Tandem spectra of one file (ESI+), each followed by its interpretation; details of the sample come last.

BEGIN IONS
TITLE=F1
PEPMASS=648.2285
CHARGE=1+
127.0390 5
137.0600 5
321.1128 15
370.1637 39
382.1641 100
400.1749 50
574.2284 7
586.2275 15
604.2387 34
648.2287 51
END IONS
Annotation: Tentative composition C31H38NO14+. Estimated probability 0.64. Elutes at 3.8 min.
Annotated peaks: 648.2287 C31H38NO14+ precursor | 604.2387 C30H38NO12+ (loss of CO2) | 586.2275 C30H36NO11+ (loss of CH2O3) | 574.2284 C29H36NO11+ (loss of C2H2O3) | 400.1749 C22H26NO6+ | 382.1641 C22H24NO5+ | 370.1637 C21H24NO5+ | 321.1128 C20H17O4+ | 137.0600 C8H9O2+ | 127.0390 C6H7O3+

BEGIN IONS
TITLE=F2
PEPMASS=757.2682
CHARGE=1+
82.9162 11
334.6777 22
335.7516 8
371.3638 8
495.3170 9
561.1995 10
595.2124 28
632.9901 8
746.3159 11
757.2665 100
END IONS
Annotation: Composition C36H46NaO16+; not identified further. Another ion of the same compound would help confirm this. Elutes at 4.0 min.

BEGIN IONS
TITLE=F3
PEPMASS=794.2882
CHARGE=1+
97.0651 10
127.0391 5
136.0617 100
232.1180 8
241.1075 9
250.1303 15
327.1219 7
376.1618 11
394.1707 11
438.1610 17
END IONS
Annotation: Tentative composition C37H48NO18+. This scan alone may not settle the call. Elutes at 4.9 min.

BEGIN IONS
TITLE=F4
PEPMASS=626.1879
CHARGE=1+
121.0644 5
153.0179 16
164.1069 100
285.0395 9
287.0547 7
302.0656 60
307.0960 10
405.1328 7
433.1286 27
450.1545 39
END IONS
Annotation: Candidate ion formulas, none certain: C31H32NO13+ 0.49. Mass differences fit C6H8O6 to 450.1545. Elutes at 5.2 min.

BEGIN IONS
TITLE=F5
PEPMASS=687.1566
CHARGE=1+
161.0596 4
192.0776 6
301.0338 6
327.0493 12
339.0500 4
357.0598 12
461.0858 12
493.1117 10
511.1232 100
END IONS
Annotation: Candidate ion formulas, none certain: C32H31O17+ 0.88. Top candidate: [M+H]+ of C32H30O17. If C32H31O17+: assigned ions: 511.1232 C26H23O11+, 493.1117 C26H21O10+, 461.0858 C25H17O9+, 357.0598 C18H13O8+, 327.0493 C17H11O7+, 301.0338 C15H9O7+. Mass differences fit C6H8O6 to 511.1232. Elutes at 5.4 min.

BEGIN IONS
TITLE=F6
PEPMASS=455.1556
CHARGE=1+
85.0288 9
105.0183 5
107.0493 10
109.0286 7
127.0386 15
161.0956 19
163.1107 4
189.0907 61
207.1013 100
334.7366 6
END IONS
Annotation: Tentative composition C21H27O11+. Estimated probability 0.51. Elutes at 5.5 min.
Annotated peaks: 207.1013 C12H15O3+ | 189.0907 C12H13O2+ | 161.0956 C11H13O+ | 127.0386 C6H7O3+ | 109.0286 C6H5O2+ | 107.0493 C7H7O+ | 105.0183 C3H5O4+ | 85.0288 C4H5O2+

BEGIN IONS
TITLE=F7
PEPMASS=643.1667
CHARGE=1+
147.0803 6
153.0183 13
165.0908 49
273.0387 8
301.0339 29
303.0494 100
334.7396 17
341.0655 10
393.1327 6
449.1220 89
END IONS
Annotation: Ion C31H31O15+, likely [M+H]+ of C31H30O15; structure open. Estimated probability 0.87. Elutes at 5.8 min.
Annotated peaks: 449.1220 C25H21O8+ | 393.1327 C23H21O6+ | 341.0655 C18H13O7+ | 303.0494 C15H11O7+ | 301.0339 C15H9O7+ | 273.0387 C14H9O6+ | 165.0908 C10H13O2+ | 153.0183 C7H5O4+ | 147.0803 C10H11O+

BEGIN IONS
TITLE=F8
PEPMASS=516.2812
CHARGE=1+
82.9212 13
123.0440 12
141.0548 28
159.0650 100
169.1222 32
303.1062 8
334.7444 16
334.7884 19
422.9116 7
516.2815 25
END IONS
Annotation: Candidate ion formulas, none certain: C25H42NO10+ 0.57. Top candidate: [M+NH4]+ of C25H38O10. If C25H42NO10+: assigned ions: 303.1062 C13H19O8+, 169.1222 C10H17O2+, 159.0650 C7H11O4+, 141.0548 C7H9O3+, 123.0440 C7H7O2+. Elutes at 6.1 min.

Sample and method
Species: Anethum foeniculum
Mass spectrometer: Orbitrap Fusion
Material: stem
Setting: botanical garden, adult live plants
Dataset: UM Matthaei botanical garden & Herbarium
